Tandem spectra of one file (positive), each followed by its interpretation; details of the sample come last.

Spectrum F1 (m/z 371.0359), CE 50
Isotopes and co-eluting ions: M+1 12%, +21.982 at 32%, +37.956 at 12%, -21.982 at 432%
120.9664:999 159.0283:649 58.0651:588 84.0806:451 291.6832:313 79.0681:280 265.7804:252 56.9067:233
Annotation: Composition C10H13N4NaO8P+; not identified further. A better scan would help confirm this. Retention 11.7 min.

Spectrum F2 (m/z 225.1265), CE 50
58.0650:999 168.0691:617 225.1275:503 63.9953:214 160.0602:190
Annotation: Tentative composition C8H21N2O3S+. Confidence 0.88. Retention 11.8 min.
Fragment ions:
58.0650 = C3H8N+
168.0691 = C5H14NO3S+
225.1275 = C8H21N2O3S+ precursor

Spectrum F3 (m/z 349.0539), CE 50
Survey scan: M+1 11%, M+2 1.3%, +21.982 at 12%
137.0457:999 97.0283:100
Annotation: [M+H]+ of C10H13N4O8P, probably Inosine-5'-monophosphate, O=c1nc[nH]c2c1ncn2C1OC(COP(=O)(O)O)C(O)C1O. Confidence 0.88. Retention 11.8 min.
Chance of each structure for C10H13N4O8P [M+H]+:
Inosine-5'-monophosphate, O=c1nc[nH]c2c1ncn2C1OC(COP(=O)(O)O)C(O)C1O, p=0.88
none of these, p=0.12
Fragment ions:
97.0283 = C5H5O2+
137.0457 = C5H5N4O+ (piece *n1cnc2c(=O)nc[nH]c21)

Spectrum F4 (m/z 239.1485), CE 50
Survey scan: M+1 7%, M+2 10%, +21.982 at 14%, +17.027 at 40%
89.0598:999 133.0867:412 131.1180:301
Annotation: [M+H]+ of C10H22O6; best candidate, uncertain: pentaethylene glycol, OCCOCCOCCOCCOCCO. A better scan would help confirm this. Confidence 0.55. Retention 11.8 min.
Chance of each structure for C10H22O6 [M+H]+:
pentaethylene glycol, OCCOCCOCCOCCOCCO, p=0.55
none of these, p=0.45
Fragment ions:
89.0598 = C4H9O2+
133.0867 = C6H13O3+

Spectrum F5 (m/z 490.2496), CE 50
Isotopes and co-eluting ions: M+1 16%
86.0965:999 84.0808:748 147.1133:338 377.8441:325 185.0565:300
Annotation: Tentative composition C20H36N5O9+. Confidence 0.54. Retention 11.8 min.
Chance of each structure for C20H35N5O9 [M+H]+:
CCC(C)C(N)C(=O)NC(CC(=O)O)C(=O)NC(CC(=O)O)C(=O)NC(CCCCN)C(=O)O (in silico), p=0.10
none of these, p=0.90
Fragment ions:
84.0808 = C5H10N+
86.0965 = C5H12N+
147.1133 = C6H15N2O2+
185.0565 = C7H9N2O4+

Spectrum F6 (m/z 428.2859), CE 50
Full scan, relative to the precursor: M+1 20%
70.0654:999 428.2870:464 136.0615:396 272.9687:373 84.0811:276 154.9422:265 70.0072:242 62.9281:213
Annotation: By mass alone: 136.0615 C5H6N5+, 84.0811 C5H10N+, 70.0654 C4H8N+. Commonly read as 136.0615 (protonated adenine), 84.0811 (lysine or pipecolate immonium), 70.0654 (proline immonium), though other structures fit. Formula: undetermined. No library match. Retention 11.8 min.

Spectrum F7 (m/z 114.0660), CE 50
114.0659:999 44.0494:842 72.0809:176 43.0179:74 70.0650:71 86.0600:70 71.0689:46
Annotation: [M+H]+ of C4H7N3O, probably Creatinine, CN1CC(=O)NC1=N. Likely class: Carboxylic acids and derivatives. Confidence 0.87. Retention 11.8 min.
Chance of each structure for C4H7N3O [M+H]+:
Creatinine, CN1CC(=O)NC1=N, p=0.87
none of these, p=0.13
Fragment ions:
43.0179 = C2H3O+
44.0494 = C2H6N+
114.0659 = C4H8N3O+ precursor

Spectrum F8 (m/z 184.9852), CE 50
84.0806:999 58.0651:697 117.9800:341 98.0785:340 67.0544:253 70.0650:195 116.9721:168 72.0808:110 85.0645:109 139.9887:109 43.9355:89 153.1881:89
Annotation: Likely inorganic or metal-containing ion. A better scan would help confirm this. Confidence 0.78. The spectrum may be mixed. Retention 11.8 min.

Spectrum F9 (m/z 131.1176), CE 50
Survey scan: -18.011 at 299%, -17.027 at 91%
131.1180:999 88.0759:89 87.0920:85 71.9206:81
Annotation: Ion C6H15N2O+, likely [M+H]+ of C6H14N2O; structure open. Confidence 0.80. Retention 11.8 min.
Chance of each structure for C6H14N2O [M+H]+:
butan-2-ylimino-ethyl-oxidoazanium, CCC(C)N=[N+]([O-])CC, p=0.14
1-Piperazineethanol, OCCN1CCNCC1, p=0.05
none of these, p=0.81
Fragment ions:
87.0920 = C4H11N2+
88.0759 = C4H10NO+
131.1180 = C6H15N2O+ precursor

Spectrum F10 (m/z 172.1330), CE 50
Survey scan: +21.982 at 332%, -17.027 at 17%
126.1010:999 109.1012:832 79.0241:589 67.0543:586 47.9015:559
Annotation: Composition C9H18NO2+; not identified further. Much of the strong signal is not assigned to this ion. Retention 11.7 min.

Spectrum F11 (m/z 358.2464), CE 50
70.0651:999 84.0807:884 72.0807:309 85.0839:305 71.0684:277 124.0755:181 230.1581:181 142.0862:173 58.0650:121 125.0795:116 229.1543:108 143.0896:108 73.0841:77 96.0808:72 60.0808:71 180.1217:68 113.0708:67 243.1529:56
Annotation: By mass alone: 142.0862 C7H12NO2+, 124.0755 C7H10NO+, 113.0708 C5H9N2O+, 96.0808 C6H10N+, 84.0807 C5H10N+, 72.0807 C4H10N+, 70.0651 C4H8N+, 60.0808 C3H10N+, 58.0650 C3H8N+. Commonly read as 84.0807 (lysine or pipecolate immonium), 70.0651 (proline immonium), though other structures fit. Formula: undetermined. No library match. The spectrum may be mixed. Retention 11.8 min.

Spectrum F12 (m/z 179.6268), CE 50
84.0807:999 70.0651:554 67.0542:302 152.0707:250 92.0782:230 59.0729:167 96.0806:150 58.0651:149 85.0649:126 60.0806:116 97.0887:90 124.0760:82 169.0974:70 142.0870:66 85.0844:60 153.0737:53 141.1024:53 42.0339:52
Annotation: Formula: undetermined. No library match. The spectrum may be mixed. Retention 11.8 min.

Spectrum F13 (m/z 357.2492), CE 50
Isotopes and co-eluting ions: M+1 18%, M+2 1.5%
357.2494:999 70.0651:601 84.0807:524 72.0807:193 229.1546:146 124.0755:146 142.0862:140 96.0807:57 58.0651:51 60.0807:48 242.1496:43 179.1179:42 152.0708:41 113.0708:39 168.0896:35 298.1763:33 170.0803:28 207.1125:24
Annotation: Ion C17H33N4O4+, likely [M+H]+ of C17H32N4O4; structure open. This spectrum alone may not be enough to confirm it. Confidence 0.70. Retention 11.7 min.
Fragment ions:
58.0651 = C3H8N+
60.0807 = C3H10N+
70.0651 = C4H8N+
72.0807 = C4H10N+
84.0807 = C5H10N+
96.0807 = C6H10N+
113.0708 = C5H9N2O+
124.0755 = C7H10NO+
142.0862 = C7H12NO2+
152.0708 = C8H10NO2+
170.0803 = C8H12NO3+
179.1179 = C10H15N2O+
229.1546 = C11H21N2O3+
242.1496 = C11H20N3O3+
298.1763 = C14H24N3O4+
357.2494 = C17H33N4O4+ precursor

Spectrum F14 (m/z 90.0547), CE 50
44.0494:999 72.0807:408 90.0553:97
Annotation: [M+H]+ of C3H7NO2; best candidate, uncertain: Alanine, CC(N)C(=O)O. Confidence 0.51. Retention 11.8 min.
Chance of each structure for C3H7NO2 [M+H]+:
Alanine, CC(N)C(=O)O, p=0.51
Sarcosine, CNCC(=O)O, p=0.13
none of these, p=0.36
Fragment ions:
44.0494 = C2H6N+
90.0553 = C3H8NO2+ precursor

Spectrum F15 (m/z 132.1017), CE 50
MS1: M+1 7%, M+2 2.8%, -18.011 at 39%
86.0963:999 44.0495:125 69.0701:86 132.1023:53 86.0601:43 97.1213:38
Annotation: [M+H]+ of C6H13NO2; probably Leucine, CC(C)CC(N)C(=O)O or a near isomer. Confidence 0.83. Retention 11.8 min.
Chance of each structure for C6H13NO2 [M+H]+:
Leucine, CC(C)CC(N)C(=O)O, p=0.83
none of these, p=0.17
Fragment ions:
44.0495 = C2H6N+
69.0701 = C5H9+
86.0601 = C4H8NO+
86.0963 = C5H12N+
132.1023 = C6H14NO2+ precursor

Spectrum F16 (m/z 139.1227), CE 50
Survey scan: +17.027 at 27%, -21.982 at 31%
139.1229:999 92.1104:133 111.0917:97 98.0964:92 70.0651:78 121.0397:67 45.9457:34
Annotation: Composition C8H15N2+; not identified further. Confidence 0.99. Retention 11.7 min.
Fragment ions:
70.0651 = C4H8N+
98.0964 = C6H12N+
111.0917 = C6H11N2+
139.1229 = C8H15N2+ precursor

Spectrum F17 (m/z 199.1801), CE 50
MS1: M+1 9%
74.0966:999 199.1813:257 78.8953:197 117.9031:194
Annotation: Tentative composition C11H23N2O+. Confidence 0.67. Retention 11.8 min.
Chance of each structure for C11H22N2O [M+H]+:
1-butyl-3-cyclohexylurea, CCCCNC(=O)NC1CCCCC1, p=0.14
none of these, p=0.86
Fragment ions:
74.0966 = C4H12N+
199.1813 = C11H23N2O+ precursor

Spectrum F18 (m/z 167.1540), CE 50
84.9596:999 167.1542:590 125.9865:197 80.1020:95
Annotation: Tentative composition C10H19N2+. Much of the strong signal is not assigned to this ion. The spectrum may be mixed. Retention 11.7 min.

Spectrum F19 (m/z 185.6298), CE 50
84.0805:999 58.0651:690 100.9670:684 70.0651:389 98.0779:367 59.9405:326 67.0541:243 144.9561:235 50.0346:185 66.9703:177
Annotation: Formula: undetermined. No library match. The spectrum may be mixed. Retention 11.8 min.

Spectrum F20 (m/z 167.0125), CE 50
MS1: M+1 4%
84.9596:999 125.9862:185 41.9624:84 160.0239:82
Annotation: Likely inorganic or metal-containing ion. Confidence 0.65. Retention 11.7 min.

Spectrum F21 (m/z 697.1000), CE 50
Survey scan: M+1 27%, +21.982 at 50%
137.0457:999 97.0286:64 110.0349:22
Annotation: Tentative composition C20H27N8O16P2+. Confidence 0.81. Retention 11.8 min.
Chance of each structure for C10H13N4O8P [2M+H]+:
Inosine-5'-monophosphate, O=c1nc[nH]c2c1ncn2C1OC(COP(=O)(O)O)C(O)C1O, p=0.30
none of these, p=0.70
Fragment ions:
97.0286 = C5H5O2+
137.0457 = C5H5N4O+

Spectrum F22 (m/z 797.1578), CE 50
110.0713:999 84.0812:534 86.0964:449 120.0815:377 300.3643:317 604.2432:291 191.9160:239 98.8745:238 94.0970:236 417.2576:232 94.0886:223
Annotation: By mass alone: 110.0713 C5H8N3+, 86.0964 C5H12N+, 84.0812 C5H10N+. Commonly read as 110.0713 (histidine immonium), 86.0964 (leucine or isoleucine immonium), 84.0812 (lysine or pipecolate immonium), though other structures fit. Formula: undetermined. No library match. The spectrum may be mixed. Retention 11.8 min.

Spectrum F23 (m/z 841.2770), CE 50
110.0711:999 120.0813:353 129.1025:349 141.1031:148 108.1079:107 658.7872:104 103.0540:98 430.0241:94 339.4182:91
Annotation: By mass alone: 129.1025 C6H13N2O+, 110.0711 C5H8N3+, 103.0540 C8H7+. Commonly read as 110.0711 (histidine immonium), though other structures fit. Formula: undetermined. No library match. The spectrum may be mixed. Retention 11.7 min.

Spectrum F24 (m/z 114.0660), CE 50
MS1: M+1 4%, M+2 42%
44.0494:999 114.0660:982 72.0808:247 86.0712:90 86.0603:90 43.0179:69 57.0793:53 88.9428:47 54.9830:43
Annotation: [M+H]+ of C4H7N3O, probably Creatinine, CN1CC(=O)NC1=N. Confidence 0.87. Retention 11.7 min.
Chance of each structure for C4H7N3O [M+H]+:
Creatinine, CN1CC(=O)NC1=N, p=0.87
none of these, p=0.13
Fragment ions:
43.0179 = C2H3O+
44.0494 = C2H6N+
86.0712 = C3H8N3+
114.0660 = C4H8N3O+ precursor

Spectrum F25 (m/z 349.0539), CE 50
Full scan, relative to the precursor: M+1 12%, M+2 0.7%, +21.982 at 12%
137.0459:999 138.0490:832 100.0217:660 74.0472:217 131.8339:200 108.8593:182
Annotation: [M+H]+ of C10H13N4O8P; a weak lead is Inosine-5'-monophosphate, O=c1nc[nH]c2c1ncn2C1OC(COP(=O)(O)O)C(O)C1O or something close to it. Much of the strong signal is not assigned to this ion. Retention 11.7 min.

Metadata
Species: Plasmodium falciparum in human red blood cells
Mass spectrometer: Thermo Orbitrap Exploris 240
Sample metadata: time: 8 h; health: infected; strain: PfD7-GFP; material: red blood cells; treatment: vehicle (DMSO); chromatography: HILIC; Atlantis Premier BEH Z-HILIC (100 x 2.1mm, 1.7um)
Study: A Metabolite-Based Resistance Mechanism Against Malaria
